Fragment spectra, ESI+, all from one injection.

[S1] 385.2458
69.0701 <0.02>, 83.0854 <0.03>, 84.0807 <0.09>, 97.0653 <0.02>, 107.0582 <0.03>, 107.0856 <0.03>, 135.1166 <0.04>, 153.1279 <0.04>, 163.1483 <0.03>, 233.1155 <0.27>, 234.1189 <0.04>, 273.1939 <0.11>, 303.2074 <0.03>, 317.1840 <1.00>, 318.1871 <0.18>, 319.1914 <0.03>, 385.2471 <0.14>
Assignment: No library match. Formula: undetermined. Losses from the precursor: C5H8 to 317.1840. Small ions: 84.0807 C5H10N+. Elutes at 29.0 min.

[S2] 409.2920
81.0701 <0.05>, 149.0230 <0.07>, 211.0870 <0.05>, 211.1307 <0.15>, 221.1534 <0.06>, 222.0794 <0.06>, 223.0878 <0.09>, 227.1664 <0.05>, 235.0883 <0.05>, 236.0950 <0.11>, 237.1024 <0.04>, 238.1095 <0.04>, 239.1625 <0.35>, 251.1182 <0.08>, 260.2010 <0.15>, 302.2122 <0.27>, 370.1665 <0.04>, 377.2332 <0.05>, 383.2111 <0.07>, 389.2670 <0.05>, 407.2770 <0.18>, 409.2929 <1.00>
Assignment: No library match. Formula: undetermined. Small ions: 81.0701 C6H9+. Elutes at 29.2 min.

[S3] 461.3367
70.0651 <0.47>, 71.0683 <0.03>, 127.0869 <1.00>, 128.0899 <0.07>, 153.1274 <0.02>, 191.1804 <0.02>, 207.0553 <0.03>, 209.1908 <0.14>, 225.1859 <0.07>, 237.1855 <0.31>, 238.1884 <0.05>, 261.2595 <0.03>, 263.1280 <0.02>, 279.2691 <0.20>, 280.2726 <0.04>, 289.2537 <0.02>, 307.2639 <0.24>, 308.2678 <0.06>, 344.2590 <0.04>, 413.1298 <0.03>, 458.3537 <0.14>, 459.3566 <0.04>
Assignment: Best ion formula, uncertain: C27H45N2O4+. (p = 0.78). Elutes at 28.8 min.
Peak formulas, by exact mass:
- m/z 344.2590 C22H34NO2+
- m/z 307.2639 C20H35O2+
- m/z 279.2691 C19H35O+
- m/z 237.1855 C15H25O2+
- m/z 225.1859 C14H25O2+
- m/z 209.1908 C14H25O+
- m/z 127.0869 C6H11N2O+
- m/z 70.0651 C4H8N+

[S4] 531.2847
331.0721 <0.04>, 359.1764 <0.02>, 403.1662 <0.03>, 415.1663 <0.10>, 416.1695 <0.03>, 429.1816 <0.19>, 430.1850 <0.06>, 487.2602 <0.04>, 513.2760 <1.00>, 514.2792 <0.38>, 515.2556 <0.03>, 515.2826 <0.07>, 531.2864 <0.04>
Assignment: Likely formula C32H38N2O5 ([M+H]+, ion C32H39N2O5+). (p = 0.70). Elutes at 28.5 min.
Peak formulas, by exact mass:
- m/z 531.2864 C32H39N2O5+ (precursor)
- m/z 513.2760 C32H37N2O4+
- m/z 429.1816 C26H25N2O4+
- m/z 415.1663 C25H23N2O4+
- m/z 331.0721 C19H11N2O4+

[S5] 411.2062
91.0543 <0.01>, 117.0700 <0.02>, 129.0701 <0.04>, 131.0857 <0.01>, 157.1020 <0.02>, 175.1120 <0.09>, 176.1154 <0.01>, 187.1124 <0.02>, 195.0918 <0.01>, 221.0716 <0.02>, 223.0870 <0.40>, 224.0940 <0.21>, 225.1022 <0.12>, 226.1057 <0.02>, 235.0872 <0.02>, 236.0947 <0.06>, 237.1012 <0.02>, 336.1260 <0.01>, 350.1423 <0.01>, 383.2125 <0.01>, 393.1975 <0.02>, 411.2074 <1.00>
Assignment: Best ion formula, uncertain: C27H27N2O2+. (p = 0.58). Elutes at 28.5 min.
Peak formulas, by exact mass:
- m/z 411.2074 C27H27N2O2+ (precursor)
- m/z 393.1975 C27H25N2O+
- m/z 236.0947 C15H12N2O+•
- m/z 235.0872 C15H11N2O+
- m/z 225.1022 C14H13N2O+
- m/z 224.0940 C14H12N2O+•
- m/z 223.0870 C14H11N2O+
- m/z 221.0716 C14H9N2O+
- m/z 187.1124 C13H15O+
- m/z 175.1120 C12H15O+
- m/z 157.1020 C12H13+
- m/z 129.0701 C10H9+
- m/z 117.0700 C9H9+

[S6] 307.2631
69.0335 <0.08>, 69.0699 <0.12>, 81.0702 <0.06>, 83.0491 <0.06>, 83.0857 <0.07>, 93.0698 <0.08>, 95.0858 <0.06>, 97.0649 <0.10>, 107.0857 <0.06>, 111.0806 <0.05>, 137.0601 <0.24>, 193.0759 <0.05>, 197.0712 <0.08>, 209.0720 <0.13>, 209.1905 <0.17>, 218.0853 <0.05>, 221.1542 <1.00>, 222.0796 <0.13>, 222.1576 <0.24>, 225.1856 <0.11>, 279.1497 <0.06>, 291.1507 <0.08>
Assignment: Likely formula C20H34O2 ([M+H]+, ion C20H35O2+). (p = 0.82). Elutes at 29.3 min.
Peak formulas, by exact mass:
- m/z 225.1856 C14H25O2+
- m/z 221.1542 C14H21O2+
- m/z 209.1905 C14H25O+
- m/z 137.0601 C8H9O2+
- m/z 111.0806 C7H11O+
- m/z 107.0857 C8H11+
- m/z 97.0649 C6H9O+
- m/z 95.0858 C7H11+
- m/z 93.0698 C7H9+
- m/z 83.0857 C6H11+
- m/z 83.0491 C5H7O+
- m/z 81.0702 C6H9+
- m/z 69.0699 C5H9+
- m/z 69.0335 C4H5O+

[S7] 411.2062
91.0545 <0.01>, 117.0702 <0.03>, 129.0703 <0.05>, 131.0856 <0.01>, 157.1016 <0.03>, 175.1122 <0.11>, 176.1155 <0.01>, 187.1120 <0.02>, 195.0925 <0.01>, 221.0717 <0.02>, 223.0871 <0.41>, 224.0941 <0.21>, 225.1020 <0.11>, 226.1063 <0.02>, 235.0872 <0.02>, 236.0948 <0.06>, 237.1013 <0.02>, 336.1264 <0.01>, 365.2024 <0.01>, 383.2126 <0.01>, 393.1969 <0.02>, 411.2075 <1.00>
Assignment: Best ion formula, uncertain: C27H27N2O2+. (p = 0.58). Elutes at 28.6 min.
Peak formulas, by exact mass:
- m/z 411.2075 C27H27N2O2+ (precursor)
- m/z 393.1969 C27H25N2O+
- m/z 236.0948 C15H12N2O+•
- m/z 235.0872 C15H11N2O+
- m/z 225.1020 C14H13N2O+
- m/z 224.0941 C14H12N2O+•
- m/z 223.0871 C14H11N2O+
- m/z 187.1120 C13H15O+
- m/z 175.1122 C12H15O+
- m/z 157.1016 C12H13+
- m/z 129.0703 C10H9+
- m/z 117.0702 C9H9+

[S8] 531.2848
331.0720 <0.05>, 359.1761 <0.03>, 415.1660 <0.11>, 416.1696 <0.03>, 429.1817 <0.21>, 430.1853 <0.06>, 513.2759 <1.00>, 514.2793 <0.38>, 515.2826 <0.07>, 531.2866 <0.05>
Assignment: Likely formula C32H38N2O5 ([M+H]+, ion C32H39N2O5+). (p = 0.70). Elutes at 28.4 min.
Peak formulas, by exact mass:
- m/z 531.2866 C32H39N2O5+ (precursor)
- m/z 513.2759 C32H37N2O4+
- m/z 429.1817 C26H25N2O4+
- m/z 415.1660 C25H23N2O4+
- m/z 331.0720 C19H11N2O4+

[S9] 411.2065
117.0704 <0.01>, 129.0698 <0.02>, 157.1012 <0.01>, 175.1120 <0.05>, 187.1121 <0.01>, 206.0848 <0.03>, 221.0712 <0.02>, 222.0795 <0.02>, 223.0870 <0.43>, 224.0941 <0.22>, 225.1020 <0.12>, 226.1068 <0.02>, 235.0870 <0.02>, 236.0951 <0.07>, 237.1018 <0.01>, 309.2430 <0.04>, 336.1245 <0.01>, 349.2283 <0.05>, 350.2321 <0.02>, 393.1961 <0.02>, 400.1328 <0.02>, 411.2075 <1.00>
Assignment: Best ion formula, uncertain: C27H27N2O2+. (p = 0.58). Elutes at 28.4 min.
Peak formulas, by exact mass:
- m/z 411.2075 C27H27N2O2+ (precursor)
- m/z 393.1961 C27H25N2O+
- m/z 236.0951 C15H12N2O+•
- m/z 225.1020 C14H13N2O+
- m/z 224.0941 C14H12N2O+•
- m/z 223.0870 C14H11N2O+
- m/z 221.0712 C14H9N2O+
- m/z 175.1120 C12H15O+
- m/z 129.0698 C10H9+

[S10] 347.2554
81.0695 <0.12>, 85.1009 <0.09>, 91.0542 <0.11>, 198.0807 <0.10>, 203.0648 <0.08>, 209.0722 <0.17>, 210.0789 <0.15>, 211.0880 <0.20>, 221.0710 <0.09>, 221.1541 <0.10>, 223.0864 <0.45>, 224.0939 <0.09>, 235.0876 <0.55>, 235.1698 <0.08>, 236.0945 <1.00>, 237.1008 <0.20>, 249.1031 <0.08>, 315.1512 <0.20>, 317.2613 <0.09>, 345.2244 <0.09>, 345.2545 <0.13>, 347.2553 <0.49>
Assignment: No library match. Formula: undetermined. Small ions: 91.0542 C7H7+, 85.1009 C6H13+, 81.0695 C6H9+. Elutes at 29.3 min.

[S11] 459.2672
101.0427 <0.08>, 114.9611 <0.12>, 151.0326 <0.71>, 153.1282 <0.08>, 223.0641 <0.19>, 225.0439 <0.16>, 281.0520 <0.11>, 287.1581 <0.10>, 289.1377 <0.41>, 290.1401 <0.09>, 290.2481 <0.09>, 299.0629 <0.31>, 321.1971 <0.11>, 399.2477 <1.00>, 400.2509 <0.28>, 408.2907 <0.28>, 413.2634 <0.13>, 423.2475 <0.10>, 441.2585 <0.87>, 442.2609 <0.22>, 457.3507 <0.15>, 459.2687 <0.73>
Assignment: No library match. Formula: undetermined. Losses from the precursor: H2O to 441.2585, 2 H2O to 423.2475, CH2O2 to 413.2634, C2H4O2 to 399.2477. Small ions: 153.1282 C10H17O+. Elutes at 28.4 min.

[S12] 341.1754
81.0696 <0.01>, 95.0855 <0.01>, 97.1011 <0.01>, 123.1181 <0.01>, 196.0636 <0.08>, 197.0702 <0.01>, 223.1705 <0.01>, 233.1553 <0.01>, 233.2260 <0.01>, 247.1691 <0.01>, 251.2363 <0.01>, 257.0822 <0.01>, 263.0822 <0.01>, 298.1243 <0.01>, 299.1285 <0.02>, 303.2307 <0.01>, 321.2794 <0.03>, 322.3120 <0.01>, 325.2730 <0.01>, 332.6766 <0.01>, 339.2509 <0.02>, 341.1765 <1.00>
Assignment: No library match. Formula: undetermined. Losses from the precursor: C3H6 to 299.1285. Small ions: 97.1011 C7H13+, 95.0855 C7H11+, 81.0696 C6H9+. Elutes at 28.8 min.

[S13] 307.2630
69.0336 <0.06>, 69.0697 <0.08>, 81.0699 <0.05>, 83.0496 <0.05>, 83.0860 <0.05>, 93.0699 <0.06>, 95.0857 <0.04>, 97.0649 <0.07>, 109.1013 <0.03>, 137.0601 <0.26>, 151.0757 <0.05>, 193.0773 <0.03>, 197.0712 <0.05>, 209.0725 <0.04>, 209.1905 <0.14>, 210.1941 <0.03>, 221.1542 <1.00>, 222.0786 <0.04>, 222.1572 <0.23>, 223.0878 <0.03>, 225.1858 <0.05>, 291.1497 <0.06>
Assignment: Likely formula C20H34O2 ([M+H]+, ion C20H35O2+). (p = 0.82). Elutes at 29.3 min.
Peak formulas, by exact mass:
- m/z 225.1858 C14H25O2+
- m/z 221.1542 C14H21O2+
- m/z 209.1905 C14H25O+
- m/z 151.0757 C9H11O2+
- m/z 137.0601 C8H9O2+
- m/z 97.0649 C6H9O+
- m/z 95.0857 C7H11+
- m/z 93.0699 C7H9+
- m/z 83.0860 C6H11+
- m/z 83.0496 C5H7O+
- m/z 81.0699 C6H9+
- m/z 69.0697 C5H9+
- m/z 69.0336 C4H5O+

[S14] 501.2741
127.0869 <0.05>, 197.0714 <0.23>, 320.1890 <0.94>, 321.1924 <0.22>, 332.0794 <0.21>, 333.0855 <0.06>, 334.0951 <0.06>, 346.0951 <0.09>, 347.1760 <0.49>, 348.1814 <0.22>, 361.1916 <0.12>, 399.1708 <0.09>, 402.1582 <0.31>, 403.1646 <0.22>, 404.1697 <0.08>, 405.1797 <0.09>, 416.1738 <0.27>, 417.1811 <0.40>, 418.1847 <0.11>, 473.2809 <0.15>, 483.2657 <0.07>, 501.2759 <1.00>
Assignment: Likely formula C31H36N2O4 ([M+H]+, ion C31H37N2O4+). (p = 0.77). Elutes at 28.8 min.
Peak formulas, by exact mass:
- m/z 501.2759 C31H37N2O4+ (precursor)
- m/z 483.2657 C31H35N2O3+
- m/z 473.2809 C30H37N2O3+
- m/z 417.1811 C25H25N2O4+
- m/z 416.1738 C25H24N2O4+•
- m/z 403.1646 C24H23N2O4+
- m/z 402.1582 C24H22N2O4+•
- m/z 399.1708 C25H23N2O3+
- m/z 361.1916 C23H25N2O2+
- m/z 347.1760 C22H23N2O2+
- m/z 332.0794 C19H12N2O4+•
- m/z 320.1890 C21H24N2O+•
- m/z 197.0714 C12H9N2O+
- m/z 127.0869 C6H11N2O+

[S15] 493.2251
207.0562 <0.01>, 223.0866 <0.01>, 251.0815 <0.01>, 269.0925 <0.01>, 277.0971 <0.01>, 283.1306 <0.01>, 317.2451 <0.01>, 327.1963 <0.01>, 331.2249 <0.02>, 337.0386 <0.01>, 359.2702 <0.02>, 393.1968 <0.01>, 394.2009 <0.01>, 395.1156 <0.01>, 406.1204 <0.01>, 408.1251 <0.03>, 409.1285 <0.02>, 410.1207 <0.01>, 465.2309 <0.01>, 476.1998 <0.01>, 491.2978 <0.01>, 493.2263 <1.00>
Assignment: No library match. Formula: undetermined. Losses from the precursor: NH3 to 476.1998, CO to 465.2309. Elutes at 28.4 min.

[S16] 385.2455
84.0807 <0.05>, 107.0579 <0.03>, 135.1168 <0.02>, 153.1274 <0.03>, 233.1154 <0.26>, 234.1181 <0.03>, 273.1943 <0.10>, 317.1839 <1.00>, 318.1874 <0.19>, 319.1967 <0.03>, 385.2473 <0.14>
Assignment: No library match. Formula: undetermined. Losses from the precursor: C5H8 to 317.1839. Small ions: 84.0807 C5H10N+. Elutes at 29.0 min.

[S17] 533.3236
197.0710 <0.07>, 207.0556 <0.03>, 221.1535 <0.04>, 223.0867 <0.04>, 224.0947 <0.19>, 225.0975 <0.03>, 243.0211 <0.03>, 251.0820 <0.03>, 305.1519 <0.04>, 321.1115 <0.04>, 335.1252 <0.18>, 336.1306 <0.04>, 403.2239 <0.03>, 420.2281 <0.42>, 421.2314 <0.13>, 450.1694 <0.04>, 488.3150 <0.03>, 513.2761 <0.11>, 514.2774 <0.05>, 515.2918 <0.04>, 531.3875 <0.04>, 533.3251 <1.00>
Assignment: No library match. Formula: undetermined. Elutes at 28.7 min.

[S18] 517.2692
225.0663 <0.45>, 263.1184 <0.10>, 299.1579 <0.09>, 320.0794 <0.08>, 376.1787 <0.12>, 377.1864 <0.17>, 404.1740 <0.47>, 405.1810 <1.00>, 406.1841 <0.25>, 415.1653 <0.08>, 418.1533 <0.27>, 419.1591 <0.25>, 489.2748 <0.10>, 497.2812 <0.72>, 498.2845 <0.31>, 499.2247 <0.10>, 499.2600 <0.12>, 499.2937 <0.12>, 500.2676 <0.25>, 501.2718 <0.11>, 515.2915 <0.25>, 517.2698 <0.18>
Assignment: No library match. Formula: undetermined. Losses from the precursor: H2O to 499.2600, CO to 489.2748. Elutes at 28.5 min.

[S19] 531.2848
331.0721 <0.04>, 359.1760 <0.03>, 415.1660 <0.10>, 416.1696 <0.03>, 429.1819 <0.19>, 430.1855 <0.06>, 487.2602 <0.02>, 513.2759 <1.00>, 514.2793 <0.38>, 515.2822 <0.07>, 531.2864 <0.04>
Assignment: Likely formula C32H38N2O5 ([M+H]+, ion C32H39N2O5+). (p = 0.70). Elutes at 28.4 min.
Peak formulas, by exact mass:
- m/z 531.2864 C32H39N2O5+ (precursor)
- m/z 513.2759 C32H37N2O4+
- m/z 429.1819 C26H25N2O4+
- m/z 415.1660 C25H23N2O4+
- m/z 331.0721 C19H11N2O4+

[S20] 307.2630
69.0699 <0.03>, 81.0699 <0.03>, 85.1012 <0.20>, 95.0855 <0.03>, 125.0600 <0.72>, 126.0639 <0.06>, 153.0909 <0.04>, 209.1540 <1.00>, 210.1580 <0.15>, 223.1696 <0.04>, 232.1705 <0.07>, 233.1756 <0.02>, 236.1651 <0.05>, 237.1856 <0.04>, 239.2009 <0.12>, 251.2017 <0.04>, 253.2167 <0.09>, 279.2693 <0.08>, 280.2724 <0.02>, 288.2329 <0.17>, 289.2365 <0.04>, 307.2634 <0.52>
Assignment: Likely formula C20H34O2 ([M+H]+, ion C20H35O2+). (p = 0.89). Elutes at 28.8 min.
Peak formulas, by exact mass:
- m/z 307.2634 C20H35O2+ (precursor)
- m/z 279.2693 C19H35O+
- m/z 253.2167 C16H29O2+
- m/z 239.2009 C15H27O2+
- m/z 237.1856 C15H25O2+
- m/z 209.1540 C13H21O2+
- m/z 125.0600 C7H9O2+
- m/z 85.1012 C6H13+

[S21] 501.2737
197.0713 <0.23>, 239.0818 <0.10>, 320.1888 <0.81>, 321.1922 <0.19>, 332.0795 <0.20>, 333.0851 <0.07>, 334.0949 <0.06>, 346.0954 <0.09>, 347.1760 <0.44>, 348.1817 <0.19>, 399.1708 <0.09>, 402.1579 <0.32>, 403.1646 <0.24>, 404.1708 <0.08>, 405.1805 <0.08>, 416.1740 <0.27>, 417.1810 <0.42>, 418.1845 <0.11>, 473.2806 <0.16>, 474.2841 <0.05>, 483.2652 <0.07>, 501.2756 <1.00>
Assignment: Likely formula C31H36N2O4 ([M+H]+, ion C31H37N2O4+). (p = 0.77). Elutes at 28.9 min.
Peak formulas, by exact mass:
- m/z 501.2756 C31H37N2O4+ (precursor)
- m/z 483.2652 C31H35N2O3+
- m/z 473.2806 C30H37N2O3+
- m/z 417.1810 C25H25N2O4+
- m/z 416.1740 C25H24N2O4+•
- m/z 405.1805 C24H25N2O4+
- m/z 403.1646 C24H23N2O4+
- m/z 402.1579 C24H22N2O4+•
- m/z 399.1708 C25H23N2O3+
- m/z 347.1760 C22H23N2O2+
- m/z 346.0954 C20H14N2O4+•
- m/z 332.0795 C19H12N2O4+•
- m/z 320.1888 C21H24N2O+•
- m/z 239.0818 C14H11N2O2+
- m/z 197.0713 C12H9N2O+

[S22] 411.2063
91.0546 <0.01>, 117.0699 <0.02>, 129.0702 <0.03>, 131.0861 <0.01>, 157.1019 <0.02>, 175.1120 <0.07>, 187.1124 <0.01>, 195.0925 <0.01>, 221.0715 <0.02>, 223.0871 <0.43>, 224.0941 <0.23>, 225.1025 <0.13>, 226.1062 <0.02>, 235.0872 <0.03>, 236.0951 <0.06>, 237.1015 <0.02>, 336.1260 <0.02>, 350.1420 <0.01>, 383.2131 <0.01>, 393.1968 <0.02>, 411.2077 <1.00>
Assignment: Best ion formula, uncertain: C27H27N2O2+. (p = 0.58). Elutes at 28.5 min.
Peak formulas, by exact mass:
- m/z 411.2077 C27H27N2O2+ (precursor)
- m/z 393.1968 C27H25N2O+
- m/z 236.0951 C15H12N2O+•
- m/z 235.0872 C15H11N2O+
- m/z 225.1025 C14H13N2O+
- m/z 224.0941 C14H12N2O+•
- m/z 223.0871 C14H11N2O+
- m/z 221.0715 C14H9N2O+
- m/z 175.1120 C12H15O+
- m/z 157.1019 C12H13+
- m/z 129.0702 C10H9+
- m/z 117.0699 C9H9+

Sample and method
Organism or sample type: Pseudomonas aurantiaca
Mass spectrometer: maXis
Preparation in this study: Cultures grown in DMBgly, KsB, MM9 or R4 media; extracts analysed by LC-MS/MS on a maXis qTOF.
Study design: Paired omics dataset of Pseudomonas, Streptomyces and Nocardia strains grown in different media, with medium controls and blanks. Metabolites were profiled by LC-MS for molecular networking.
Strain: PB-St2
Medium: KsB
Study: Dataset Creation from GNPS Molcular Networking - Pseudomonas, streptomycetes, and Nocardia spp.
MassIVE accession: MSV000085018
